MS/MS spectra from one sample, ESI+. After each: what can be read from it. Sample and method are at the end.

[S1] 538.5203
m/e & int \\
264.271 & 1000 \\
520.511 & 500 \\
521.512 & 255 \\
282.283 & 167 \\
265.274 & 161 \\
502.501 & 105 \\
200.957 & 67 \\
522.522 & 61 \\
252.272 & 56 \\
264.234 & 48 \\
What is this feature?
Likely the lipid Cer 34:1;O2 (C34H67NO3, [M+H]+). This scan alone may not settle the call. Estimated probability 0.71. Observed at 9.7 min.
Assigned peaks: m/z 264.234 C17H30NO+; m/z 264.271 C18H34N+; m/z 502.501 C34H64NO+ loss of 2 H2O; m/z 520.511 C34H66NO2+ loss of H2O

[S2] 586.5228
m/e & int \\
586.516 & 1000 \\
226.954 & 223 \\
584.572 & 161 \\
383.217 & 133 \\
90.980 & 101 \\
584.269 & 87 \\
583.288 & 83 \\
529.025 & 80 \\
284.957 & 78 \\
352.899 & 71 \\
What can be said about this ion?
Composition C36H69NNaO3+; not identified further. This ion alone may not settle the call. Observed at 9.8 min.

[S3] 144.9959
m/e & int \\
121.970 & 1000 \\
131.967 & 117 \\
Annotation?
Reads as inorganic or metal-containing ion. Estimated probability 0.80. Observed at 10.5 min.

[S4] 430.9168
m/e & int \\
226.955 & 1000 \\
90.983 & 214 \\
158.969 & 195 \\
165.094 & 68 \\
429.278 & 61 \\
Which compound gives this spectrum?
Reads as inorganic or metal-containing ion. Estimated probability 0.80. Observed at 9.6 min.

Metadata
Organism: Homo sapiens
MS platform: impact
Run details: material: feces; time: day 18; extract: ethanol-water (9:1); method: C18 reverse phase, ESI positive, Maxis Impact HD; clinical group: healthy
Study: Malawi Legume Study
Accession: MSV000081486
